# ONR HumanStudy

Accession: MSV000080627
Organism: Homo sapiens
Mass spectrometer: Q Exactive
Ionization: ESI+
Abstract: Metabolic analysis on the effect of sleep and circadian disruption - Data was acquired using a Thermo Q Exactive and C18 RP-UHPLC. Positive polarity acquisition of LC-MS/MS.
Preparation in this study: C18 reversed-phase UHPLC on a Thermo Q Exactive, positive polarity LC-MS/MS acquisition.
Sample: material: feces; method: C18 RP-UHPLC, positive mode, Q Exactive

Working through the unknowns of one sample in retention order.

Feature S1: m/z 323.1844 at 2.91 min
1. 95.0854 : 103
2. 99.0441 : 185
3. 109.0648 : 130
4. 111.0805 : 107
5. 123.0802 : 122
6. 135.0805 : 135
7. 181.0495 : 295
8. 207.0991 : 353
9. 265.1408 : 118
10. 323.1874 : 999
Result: Tentative composition C18H27O5+. This spectrum alone may not be enough to confirm it.
Peak formulas, by exact mass: 95.0854: C7H11+; 99.0441: C5H7O2+; 109.0648: C7H9O+; 111.0805: C7H11O+; 123.0802: C8H11O+; 135.0805: C9H11O+ (loss of C9H16O4); 181.0495: C9H9O4+ (loss of C9H18O); 323.1874: C18H27O5+ precursor

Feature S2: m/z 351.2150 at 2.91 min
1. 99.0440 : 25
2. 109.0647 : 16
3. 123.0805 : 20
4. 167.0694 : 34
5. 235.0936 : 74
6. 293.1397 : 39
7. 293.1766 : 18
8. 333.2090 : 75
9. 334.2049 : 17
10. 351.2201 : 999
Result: Formula: undetermined. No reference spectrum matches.

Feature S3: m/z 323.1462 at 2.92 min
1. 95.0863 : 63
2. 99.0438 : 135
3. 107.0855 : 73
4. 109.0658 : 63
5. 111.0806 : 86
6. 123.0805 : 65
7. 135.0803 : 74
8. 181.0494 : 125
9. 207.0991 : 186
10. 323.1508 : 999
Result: Fragments with one fitting formula: 109.0658 C7H9O+, 107.0855 C8H11+, 95.0863 C7H11+. Formula: undetermined. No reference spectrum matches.

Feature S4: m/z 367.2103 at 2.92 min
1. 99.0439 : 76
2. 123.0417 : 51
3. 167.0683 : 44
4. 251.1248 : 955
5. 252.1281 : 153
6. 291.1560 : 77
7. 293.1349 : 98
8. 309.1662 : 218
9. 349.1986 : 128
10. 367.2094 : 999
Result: Probably not a sample metabolite as such: magnesium adduct ion, MgC16H36O5Cl+.

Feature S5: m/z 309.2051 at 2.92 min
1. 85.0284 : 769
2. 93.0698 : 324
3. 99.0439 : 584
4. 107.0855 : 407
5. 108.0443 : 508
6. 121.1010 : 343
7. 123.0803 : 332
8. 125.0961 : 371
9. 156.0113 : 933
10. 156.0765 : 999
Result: Ion formula C18H29O4+; adduct and structure open. A better scan would help confirm this.
Peak formulas, by exact mass: 85.0284: C4H5O2+; 93.0698: C7H9+; 99.0439: C5H7O2+; 107.0855: C8H11+; 121.1010: C9H13+ (loss of C9H16O4); 123.0803: C8H11O+ (loss of C10H18O3); 125.0961: C8H13O+ (loss of C10H16O3)

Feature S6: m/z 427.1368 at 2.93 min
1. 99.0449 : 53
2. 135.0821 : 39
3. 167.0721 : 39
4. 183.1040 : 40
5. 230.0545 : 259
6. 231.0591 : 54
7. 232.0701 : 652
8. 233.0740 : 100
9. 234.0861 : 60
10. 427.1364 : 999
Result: C21H24NaO8+; most likely C21H24O8 as [M+Na]+. No structure assigned. A better scan would help confirm this.
Peak formulas, by exact mass: 99.0449: C5H7O2+; 230.0545: C11H11NaO4+•; 232.0701: C11H13NaO4+•; 427.1364: C21H24NaO8+ precursor

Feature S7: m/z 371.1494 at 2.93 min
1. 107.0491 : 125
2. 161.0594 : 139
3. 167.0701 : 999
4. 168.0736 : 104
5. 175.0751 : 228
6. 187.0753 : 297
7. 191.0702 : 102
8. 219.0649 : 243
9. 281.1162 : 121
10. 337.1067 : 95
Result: Tentative composition C21H23O6+. A better scan would help confirm this.
Peak formulas, by exact mass: 107.0491: C7H7O+; 161.0594: C10H9O2+; 167.0701: C9H11O3+; 175.0751: C11H11O2+ (loss of C10H12O4); 187.0753: C12H11O2+ (loss of C9H12O4); 191.0702: C11H11O3+ (loss of C10H12O3); 219.0649: C12H11O4+ (loss of C9H12O2); 281.1162: C18H17O3+ (loss of C3H6O3); 337.1067: C20H17O5+ (loss of CH6O)
Candidates for C21H24O7 [M+H-H2O]+, with the chance of each: 14% Simulanol, COc1cc(C2Oc3c(OC)cc(C=CCO)cc3C2CO)cc(OC)c1O; 86% other

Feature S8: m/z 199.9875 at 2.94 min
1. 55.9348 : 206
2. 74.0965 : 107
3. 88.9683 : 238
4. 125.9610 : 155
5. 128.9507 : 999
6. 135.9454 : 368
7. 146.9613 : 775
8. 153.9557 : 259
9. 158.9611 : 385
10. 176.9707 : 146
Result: Likely inorganic or metal-containing ion.

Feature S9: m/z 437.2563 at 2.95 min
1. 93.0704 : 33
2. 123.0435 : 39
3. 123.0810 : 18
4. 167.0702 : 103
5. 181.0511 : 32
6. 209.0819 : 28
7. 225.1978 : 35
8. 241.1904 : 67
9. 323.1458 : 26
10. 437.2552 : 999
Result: Fragments with one fitting formula: 123.0810 C8H11O+, 93.0704 C7H9+. Formula candidates: C23H38N2O4P+ 0.08. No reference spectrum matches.

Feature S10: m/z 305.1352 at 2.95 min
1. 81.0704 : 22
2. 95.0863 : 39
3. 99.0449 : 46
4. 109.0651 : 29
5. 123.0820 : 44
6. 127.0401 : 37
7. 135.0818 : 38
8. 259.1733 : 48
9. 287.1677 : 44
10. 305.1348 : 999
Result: C15H22NaO5+; most likely C15H22O5 as [M+Na]+. No structure assigned. A better scan would help confirm this.
Peak formulas, by exact mass: 81.0704: C6H9+; 95.0863: C7H11+; 99.0449: C5H7O2+; 109.0651: C7H9O+ (loss of C8H13NaO4); 127.0401: C6H7O3+ (loss of C9H15NaO2); 305.1348: C15H22NaO5+ precursor

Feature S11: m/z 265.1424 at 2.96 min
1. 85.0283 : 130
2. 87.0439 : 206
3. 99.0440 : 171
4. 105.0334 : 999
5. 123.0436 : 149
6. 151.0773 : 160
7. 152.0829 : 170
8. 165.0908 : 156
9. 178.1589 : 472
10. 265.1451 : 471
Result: C15H21O4+; most likely C15H20O4 as [M+H]+. No structure assigned.
Peak formulas, by exact mass: 85.0283: C4H5O2+ (loss of C11H16O2); 87.0439: C4H7O2+ (loss of C11H14O2); 99.0440: C5H7O2+ (loss of C10H14O2); 105.0334: C7H5O+ (loss of C8H16O3); 123.0436: C7H7O2+ (loss of C8H14O2); 152.0829: C9H12O2+•; 165.0908: C10H13O2+ (loss of C5H8O2); 265.1451: C15H21O4+ precursor

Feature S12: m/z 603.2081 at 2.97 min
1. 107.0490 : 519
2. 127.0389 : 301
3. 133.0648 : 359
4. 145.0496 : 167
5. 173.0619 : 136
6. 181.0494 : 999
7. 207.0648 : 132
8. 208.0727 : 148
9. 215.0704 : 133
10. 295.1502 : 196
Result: C30H35O13+; most likely C30H34O13 as [M+H]+. No structure assigned.
Peak formulas, by exact mass: 107.0490: C7H7O+; 127.0389: C6H7O3+; 133.0648: C9H9O+; 145.0496: C6H9O4+; 181.0494: C9H9O4+; 207.0648: C11H11O4+; 208.0727: C11H12O4+•; 215.0704: C13H11O3+; 295.1502: C23H19+

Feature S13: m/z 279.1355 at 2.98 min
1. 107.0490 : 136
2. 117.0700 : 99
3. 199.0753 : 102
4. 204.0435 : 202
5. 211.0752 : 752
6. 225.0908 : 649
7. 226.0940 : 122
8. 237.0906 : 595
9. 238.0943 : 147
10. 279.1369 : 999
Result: [M+H]+ of C19H18O2; a weak lead is Oc1ccc2cc1Oc1ccc(cc1)CCC=CC=CC2 or something close to it.
Peak formulas, by exact mass: 107.0490: C7H7O+ (loss of C12H12O); 117.0700: C9H9+ (loss of C10H10O2); 199.0753: C13H11O2+ (loss of C6H8); 211.0752: C14H11O2+ (loss of C5H8); 225.0908: C15H13O2+ (loss of C4H6); 237.0906: C16H13O2+ (loss of C3H6); 279.1369: C19H19O2+ precursor
Candidates for C19H18O2 [M+H]+, with the chance of each: 41% Oc1ccc2cc1Oc1ccc(cc1)CCC=CC=CC2; 3% Oc1ccc2cc1-c1cc(ccc1O)CCC=CC=CC2; 56% other

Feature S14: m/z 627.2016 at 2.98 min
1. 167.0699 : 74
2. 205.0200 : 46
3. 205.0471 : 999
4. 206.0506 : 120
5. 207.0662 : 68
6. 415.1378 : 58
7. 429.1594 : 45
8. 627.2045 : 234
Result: Tentative composition C30H36NaO13+. This ion alone may not settle the call.
Peak formulas, by exact mass: 167.0699: C9H11O3+; 205.0200: C3H9O10+; 205.0471: C9H10NaO4+; 207.0662: C11H11O4+; 627.2045: C30H36NaO13+ precursor

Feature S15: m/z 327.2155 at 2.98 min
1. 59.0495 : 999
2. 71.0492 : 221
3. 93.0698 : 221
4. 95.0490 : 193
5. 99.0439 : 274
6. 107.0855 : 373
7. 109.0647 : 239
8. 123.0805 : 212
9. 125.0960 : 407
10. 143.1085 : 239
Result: C18H31O5+; most likely C18H30O5 as [M+H]+. No structure assigned.
Peak formulas, by exact mass: 59.0495: C3H7O+; 71.0492: C4H7O+; 93.0698: C7H9+; 95.0490: C6H7O+; 99.0439: C5H7O2+; 107.0855: C8H11+; 109.0647: C7H9O+; 123.0805: C8H11O+; 125.0960: C8H13O+

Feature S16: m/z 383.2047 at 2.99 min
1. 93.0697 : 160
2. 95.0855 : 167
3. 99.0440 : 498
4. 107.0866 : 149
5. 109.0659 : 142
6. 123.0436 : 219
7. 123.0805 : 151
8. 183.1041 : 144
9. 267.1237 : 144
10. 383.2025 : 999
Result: Fragments with one fitting formula: 109.0659 C7H9O+, 107.0866 C8H11+, 95.0855 C7H11+, 93.0697 C7H9+. Formula: undetermined. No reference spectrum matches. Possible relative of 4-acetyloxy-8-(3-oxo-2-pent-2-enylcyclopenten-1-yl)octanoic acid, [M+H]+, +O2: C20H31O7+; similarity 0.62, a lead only.

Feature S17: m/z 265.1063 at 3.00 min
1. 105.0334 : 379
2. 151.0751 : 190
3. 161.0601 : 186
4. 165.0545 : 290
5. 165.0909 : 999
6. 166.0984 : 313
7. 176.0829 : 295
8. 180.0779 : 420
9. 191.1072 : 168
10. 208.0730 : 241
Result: C14H17O5+; most likely C14H16O5 as [M+H]+. No structure assigned.
Peak formulas, by exact mass: 105.0334: C7H5O+ (loss of C7H12O4); 151.0751: C9H11O2+ (loss of C5H6O3); 161.0601: C10H9O2+ (loss of C4H8O3); 165.0545: C9H9O3+ (loss of C5H8O2); 165.0909: C10H13O2+ (loss of C4H4O3); 166.0984: C10H14O2+•; 176.0829: C11H12O2+•; 180.0779: C10H12O3+•; 191.1072: C12H15O2+ (loss of C2H2O3); 208.0730: C11H12O4+•

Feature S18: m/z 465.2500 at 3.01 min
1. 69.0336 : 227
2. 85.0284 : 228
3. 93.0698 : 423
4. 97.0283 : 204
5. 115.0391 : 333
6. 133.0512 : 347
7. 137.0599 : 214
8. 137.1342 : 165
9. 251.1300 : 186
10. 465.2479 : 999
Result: Tentative composition C25H37O8+.
Peak formulas, by exact mass: 69.0336: C4H5O+; 85.0284: C4H5O2+; 93.0698: C7H9+; 97.0283: C5H5O2+; 115.0391: C5H7O3+; 137.0599: C8H9O2+; 465.2479: C25H37O8+ precursor

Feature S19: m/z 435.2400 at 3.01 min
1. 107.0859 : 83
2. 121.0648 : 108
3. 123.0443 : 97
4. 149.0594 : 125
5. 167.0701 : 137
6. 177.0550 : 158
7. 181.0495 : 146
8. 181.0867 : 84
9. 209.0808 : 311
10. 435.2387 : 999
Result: Formula candidates: C24H35O7+ 0.53; C25H31N4O3+ 0.10. Top candidate: [M+H]+ of C24H34O7. Under C24H35O7+: fragment formulas: 209.0808 C11H13O4+, 181.0867 C10H13O3+, 181.0495 C9H9O4+, 177.0550 C10H9O3+, 167.0701 C9H11O3+, 149.0594 C9H9O2+, 123.0443 C7H7O2+, 121.0648 C8H9O+, 107.0859 C8H11+. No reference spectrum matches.

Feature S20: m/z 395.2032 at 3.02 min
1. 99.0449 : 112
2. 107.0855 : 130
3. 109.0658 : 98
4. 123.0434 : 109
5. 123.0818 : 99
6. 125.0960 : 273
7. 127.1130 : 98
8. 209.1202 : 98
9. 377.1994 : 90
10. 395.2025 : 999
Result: C19H32NaO7+; most likely C19H32O7 as [M+Na]+. No structure assigned. A better scan would help confirm this.
Peak formulas, by exact mass: 99.0449: C5H7O2+; 107.0855: C8H11+; 109.0658: C7H9O+; 123.0434: C7H7O2+; 125.0960: C8H13O+; 395.2025: C19H32NaO7+ precursor

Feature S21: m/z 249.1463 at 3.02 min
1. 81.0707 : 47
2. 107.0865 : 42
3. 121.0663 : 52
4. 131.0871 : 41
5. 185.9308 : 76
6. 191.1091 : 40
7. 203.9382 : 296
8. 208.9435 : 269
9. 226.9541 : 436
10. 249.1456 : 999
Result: Fragments with one fitting formula: 107.0865 C8H11+, 81.0707 C6H9+. Formula: undetermined. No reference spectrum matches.

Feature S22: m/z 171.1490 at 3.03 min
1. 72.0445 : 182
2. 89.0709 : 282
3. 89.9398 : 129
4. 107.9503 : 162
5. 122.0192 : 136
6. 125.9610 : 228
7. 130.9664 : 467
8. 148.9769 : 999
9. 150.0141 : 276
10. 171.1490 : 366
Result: Tentative composition C9H19N2O+. Much of the strong signal is not assigned to this ion.

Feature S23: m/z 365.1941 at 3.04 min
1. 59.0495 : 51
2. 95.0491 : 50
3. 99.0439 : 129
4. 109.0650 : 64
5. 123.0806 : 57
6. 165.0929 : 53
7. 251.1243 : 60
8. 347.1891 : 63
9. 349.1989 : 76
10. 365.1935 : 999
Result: Tentative composition C18H30NaO6+. This ion alone may not settle the call.
Peak formulas, by exact mass: 59.0495: C3H7O+; 95.0491: C6H7O+; 99.0439: C5H7O2+; 109.0650: C7H9O+; 123.0806: C8H11O+; 251.1243: C12H20NaO4+ (loss of C6H10O2); 365.1935: C18H30NaO6+ precursor

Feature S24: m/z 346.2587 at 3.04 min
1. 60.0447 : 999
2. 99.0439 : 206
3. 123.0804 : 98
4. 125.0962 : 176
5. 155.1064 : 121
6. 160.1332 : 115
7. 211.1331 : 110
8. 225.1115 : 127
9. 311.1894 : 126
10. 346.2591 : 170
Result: Tentative composition C18H36NO5+.
Peak formulas, by exact mass: 60.0447: C2H6NO+; 99.0439: C5H7O2+; 123.0804: C8H11O+; 125.0962: C8H13O+; 155.1064: C9H15O2+ (loss of C9H21NO3); 160.1332: C8H18NO2+ (loss of C10H18O3); 346.2591: C18H36NO5+ precursor

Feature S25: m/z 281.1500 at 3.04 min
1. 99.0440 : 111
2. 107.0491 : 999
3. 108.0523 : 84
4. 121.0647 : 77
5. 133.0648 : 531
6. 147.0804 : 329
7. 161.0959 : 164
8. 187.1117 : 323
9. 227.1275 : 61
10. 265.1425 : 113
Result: Formula candidates: C14H21N2O4+ 0.21. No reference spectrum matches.

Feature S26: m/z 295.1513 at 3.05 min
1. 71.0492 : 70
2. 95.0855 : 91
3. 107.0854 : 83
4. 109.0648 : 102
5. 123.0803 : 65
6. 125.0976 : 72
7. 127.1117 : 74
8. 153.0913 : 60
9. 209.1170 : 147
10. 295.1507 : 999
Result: Likely inorganic or metal-containing ion. A better scan would help confirm this.

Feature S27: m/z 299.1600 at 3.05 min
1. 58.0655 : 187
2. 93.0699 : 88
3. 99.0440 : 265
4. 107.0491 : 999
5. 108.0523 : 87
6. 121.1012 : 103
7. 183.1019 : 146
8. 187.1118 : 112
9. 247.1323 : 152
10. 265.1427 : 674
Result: Fragments with one fitting formula: 121.1012 C9H13+, 93.0699 C7H9+, 58.0655 C3H8N+. Formula: undetermined. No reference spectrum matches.

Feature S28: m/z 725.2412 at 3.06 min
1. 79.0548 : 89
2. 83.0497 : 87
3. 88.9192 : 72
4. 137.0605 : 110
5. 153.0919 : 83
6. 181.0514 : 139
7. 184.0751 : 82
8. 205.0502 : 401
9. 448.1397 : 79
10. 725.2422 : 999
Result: Fragments with one fitting formula: 79.0548 C6H7+. Formula: undetermined. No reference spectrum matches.

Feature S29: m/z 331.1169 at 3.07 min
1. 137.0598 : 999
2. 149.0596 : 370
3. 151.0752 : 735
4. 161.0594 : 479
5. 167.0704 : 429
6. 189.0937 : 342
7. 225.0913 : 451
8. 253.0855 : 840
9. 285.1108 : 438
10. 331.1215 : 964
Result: Neutral losses: CH2O2 to 285.1108. Formula: undetermined. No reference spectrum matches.

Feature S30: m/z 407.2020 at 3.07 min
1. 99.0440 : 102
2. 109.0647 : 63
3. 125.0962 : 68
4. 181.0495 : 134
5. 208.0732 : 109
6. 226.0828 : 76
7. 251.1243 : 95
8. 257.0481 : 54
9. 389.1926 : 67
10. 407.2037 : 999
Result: C20H32NaO7+; most likely C20H32O7 as [M+Na]+. No structure assigned.
Peak formulas, by exact mass: 99.0440: C5H7O2+; 109.0647: C7H9O+; 125.0962: C8H13O+; 181.0495: C9H9O4+; 208.0732: C11H12O4+•; 251.1243: C12H20NaO4+ (loss of C8H12O3); 389.1926: C20H30NaO6+ (loss of H2O); 407.2037: C20H32NaO7+ precursor
